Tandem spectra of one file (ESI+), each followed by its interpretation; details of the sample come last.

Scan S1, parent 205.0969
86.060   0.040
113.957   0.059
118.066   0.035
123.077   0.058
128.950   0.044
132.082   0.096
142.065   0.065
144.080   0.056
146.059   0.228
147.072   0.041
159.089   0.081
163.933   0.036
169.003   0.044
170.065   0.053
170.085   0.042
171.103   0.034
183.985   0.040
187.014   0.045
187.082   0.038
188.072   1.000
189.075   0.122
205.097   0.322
Likely Tryptophan, NC(Cc1c[nH]c2ccccc12)C(=O)O (C11H12N2O2, [M+H]+). A better scan would help confirm this. Estimated probability 0.72. tR 83 s.
Ranked candidates for C11H12N2O2 [M+H]+: Tryptophan, NC(Cc1c[nH]c2ccccc12)C(=O)O (72%); other (28%)
Peaks: 132.082: C9H10N+ (C2H3NO2 lost); 142.065: C10H8N+ (CH5NO2 lost); 144.080: C10H10N+ (CH3NO2 lost); 146.059: C9H8NO+ (C2H5NO lost); 188.072: C11H10NO2+ (NH3 lost); 205.097: precursor

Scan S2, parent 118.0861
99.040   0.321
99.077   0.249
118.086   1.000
Ion formula probably C5H12NO2+. A better scan would help confirm this. tR 88 s.

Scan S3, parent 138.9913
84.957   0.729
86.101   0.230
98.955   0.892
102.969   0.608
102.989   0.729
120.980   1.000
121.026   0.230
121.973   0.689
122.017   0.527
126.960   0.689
Likely inorganic or metal-containing ion. A better scan would help confirm this. Estimated probability 0.77. tR 79 s.

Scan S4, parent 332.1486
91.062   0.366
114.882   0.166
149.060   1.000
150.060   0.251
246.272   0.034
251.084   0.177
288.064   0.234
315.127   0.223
Ion formula probably C18H22NO5+. Estimated probability 0.77. tR 71 s.
Peaks: 149.060: C9H9O2+

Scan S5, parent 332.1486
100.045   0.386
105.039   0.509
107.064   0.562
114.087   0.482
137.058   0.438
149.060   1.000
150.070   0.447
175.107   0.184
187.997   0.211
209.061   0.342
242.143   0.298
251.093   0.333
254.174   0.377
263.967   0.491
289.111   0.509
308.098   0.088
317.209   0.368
Composition C18H22NO5+; not identified further. A better scan would help confirm this. Much of the strong signal is not assigned to this ion. tR 100 s.

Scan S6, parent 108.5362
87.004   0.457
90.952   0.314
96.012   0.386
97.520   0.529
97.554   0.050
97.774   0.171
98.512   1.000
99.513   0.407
Likely inorganic or metal-containing ion. A better scan would help confirm this. Estimated probability 0.77. tR 78 s.

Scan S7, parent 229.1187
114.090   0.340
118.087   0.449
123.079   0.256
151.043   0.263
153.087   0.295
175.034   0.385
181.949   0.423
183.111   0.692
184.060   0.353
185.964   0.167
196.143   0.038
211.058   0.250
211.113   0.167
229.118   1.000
Ion formula probably C10H17N2O4+. Estimated probability 0.73. tR 95 s.
Ranked candidates for C10H16N2O4 [M+H]+: Pyroglutamylvaline, CC(C)C(NC(=O)C1CCC(=O)N1)C(=O)O (27%); 2-[(5-oxopyrrolidine-2-carbonyl)amino]pentanoic acid, CCCC(NC(=O)C1CCC(=O)N1)C(=O)O (4%); other (69%)
Peaks: 118.087: C5H12NO2+; 123.079: C8H11O+; 153.087: C4H13N2O4+ (C6H4 lost); 183.111: C9H15N2O2+ (CH2O2 lost); 184.060: C8H10NO4+ (C2H7N lost); 229.118: precursor

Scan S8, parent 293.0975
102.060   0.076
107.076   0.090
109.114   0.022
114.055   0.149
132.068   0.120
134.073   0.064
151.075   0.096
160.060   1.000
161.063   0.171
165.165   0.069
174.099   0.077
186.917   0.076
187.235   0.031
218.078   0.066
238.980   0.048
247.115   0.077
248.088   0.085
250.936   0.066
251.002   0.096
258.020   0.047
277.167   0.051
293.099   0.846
Likely EDTA, O=C(O)CN(CCN(CC(=O)O)CC(=O)O)CC(=O)O (C10H16N2O8, [M+H]+). Class: Carboxylic acids and derivatives. Estimated probability 0.84. tR 48 s.
Ranked candidates for C10H16N2O8 [M+H]+: EDTA, O=C(O)CN(CCN(CC(=O)O)CC(=O)O)CC(=O)O (84%); C=COON(CCN(CC(=O)O)CC(=O)O)OOC=C (3%); other (13%)
Peaks: 114.055: C5H8NO2+; 151.075: C9H11O2+; 160.060: C6H10NO4+; 293.099: precursor

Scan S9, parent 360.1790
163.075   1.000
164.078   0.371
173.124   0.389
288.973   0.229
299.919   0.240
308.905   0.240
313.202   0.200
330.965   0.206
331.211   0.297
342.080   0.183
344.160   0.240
Ion formula probably C20H26NO5+. A better scan would help confirm this. Much of the strong signal is not assigned to this ion. tR 100 s.

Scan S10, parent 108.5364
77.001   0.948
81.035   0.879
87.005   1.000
Likely inorganic or metal-containing ion. A better scan would help confirm this. Estimated probability 0.77. tR 76 s.

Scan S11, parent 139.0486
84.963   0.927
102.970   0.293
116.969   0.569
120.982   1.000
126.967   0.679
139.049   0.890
Likely inorganic or metal-containing ion. A better scan would help confirm this. Estimated probability 0.77. tR 54 s.

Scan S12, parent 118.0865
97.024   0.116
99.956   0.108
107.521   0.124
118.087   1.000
Ion formula probably C5H12NO2+. A better scan would help confirm this. tR 54 s.

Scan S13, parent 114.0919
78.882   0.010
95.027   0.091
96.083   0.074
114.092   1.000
Ion formula probably C6H12NO+. tR 96 s.

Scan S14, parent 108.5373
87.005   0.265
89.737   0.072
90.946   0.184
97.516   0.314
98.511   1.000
Likely inorganic or metal-containing ion. A better scan would help confirm this. Estimated probability 0.76. tR 74 s.

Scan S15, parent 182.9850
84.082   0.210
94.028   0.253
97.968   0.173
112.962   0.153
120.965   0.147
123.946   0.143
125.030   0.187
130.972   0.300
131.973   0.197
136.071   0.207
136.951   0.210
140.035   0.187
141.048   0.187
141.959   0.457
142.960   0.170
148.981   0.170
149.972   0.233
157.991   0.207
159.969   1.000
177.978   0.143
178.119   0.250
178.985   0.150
Likely inorganic or metal-containing ion. A better scan would help confirm this. Estimated probability 0.78. tR 54 s.

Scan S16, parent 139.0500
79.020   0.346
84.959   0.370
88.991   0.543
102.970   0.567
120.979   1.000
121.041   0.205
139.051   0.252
Composition C6H7N2O2+; not identified further. A better scan would help confirm this. Much of the strong signal is not assigned to this ion. tR 49 s.

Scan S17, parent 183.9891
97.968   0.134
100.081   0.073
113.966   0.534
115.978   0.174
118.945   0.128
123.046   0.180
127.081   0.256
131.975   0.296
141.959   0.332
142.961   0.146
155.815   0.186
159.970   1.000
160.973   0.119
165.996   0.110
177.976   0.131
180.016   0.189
Likely inorganic or metal-containing ion. Estimated probability 0.80. tR 81 s.

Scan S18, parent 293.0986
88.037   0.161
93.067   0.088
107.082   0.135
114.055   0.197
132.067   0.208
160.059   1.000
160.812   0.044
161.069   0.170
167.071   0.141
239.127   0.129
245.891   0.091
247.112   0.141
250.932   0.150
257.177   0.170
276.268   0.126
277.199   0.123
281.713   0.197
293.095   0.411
Tentatively EDTA, O=C(O)CN(CCN(CC(=O)O)CC(=O)O)CC(=O)O (C10H16N2O8, [M+H]+). Estimated probability 0.56. tR 82 s.
Ranked candidates for C10H16N2O8 [M+H]+: EDTA, O=C(O)CN(CCN(CC(=O)O)CC(=O)O)CC(=O)O (56%); EDDS, O=C(O)CC(NCCNC(CC(=O)O)C(=O)O)C(=O)O (5%); other (39%)
Peaks: 93.067: C2H9N2O2+; 107.082: C3H11N2O2+; 114.055: C5H8NO2+; 160.059: C6H10NO4+; 161.069: C9H9N2O+; 167.071: C9H11O3+; 293.095: precursor

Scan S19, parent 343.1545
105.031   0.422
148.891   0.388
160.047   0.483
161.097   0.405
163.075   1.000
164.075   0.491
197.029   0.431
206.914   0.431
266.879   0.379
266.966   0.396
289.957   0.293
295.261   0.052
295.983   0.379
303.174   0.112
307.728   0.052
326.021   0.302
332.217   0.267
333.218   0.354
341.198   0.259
Ion formula probably C20H23O5+. A better scan would help confirm this. Much of the strong signal is not assigned to this ion. tR 96 s.

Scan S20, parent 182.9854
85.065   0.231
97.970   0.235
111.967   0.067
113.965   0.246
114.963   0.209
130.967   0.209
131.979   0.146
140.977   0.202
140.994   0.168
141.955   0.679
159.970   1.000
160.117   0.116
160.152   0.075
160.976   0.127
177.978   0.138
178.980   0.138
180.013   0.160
Likely inorganic or metal-containing ion. Estimated probability 0.80. tR 92 s.

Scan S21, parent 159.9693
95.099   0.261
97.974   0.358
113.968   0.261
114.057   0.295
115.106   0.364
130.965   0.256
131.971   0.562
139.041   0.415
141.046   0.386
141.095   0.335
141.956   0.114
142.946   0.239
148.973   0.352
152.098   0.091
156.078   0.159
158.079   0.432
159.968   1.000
Ion formula probably C4H2NO4S+. A better scan would help confirm this. Much of the strong signal is not assigned to this ion. tR 54 s.

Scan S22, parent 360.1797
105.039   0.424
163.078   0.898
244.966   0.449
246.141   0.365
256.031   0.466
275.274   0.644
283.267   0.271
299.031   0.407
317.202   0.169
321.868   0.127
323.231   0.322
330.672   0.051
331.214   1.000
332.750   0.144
Ion formula probably C20H26NO5+. A better scan would help confirm this. Much of the strong signal is not assigned to this ion. tR 78 s.

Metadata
Species: Homo sapiens
Mass spectrometer: maXis
Clinical group: healthy
Method: C18 positive ESI, maXis Q-TOF
Time: week 9
Material: skin swab, Armpit
Treatment: personal products resumed
Study: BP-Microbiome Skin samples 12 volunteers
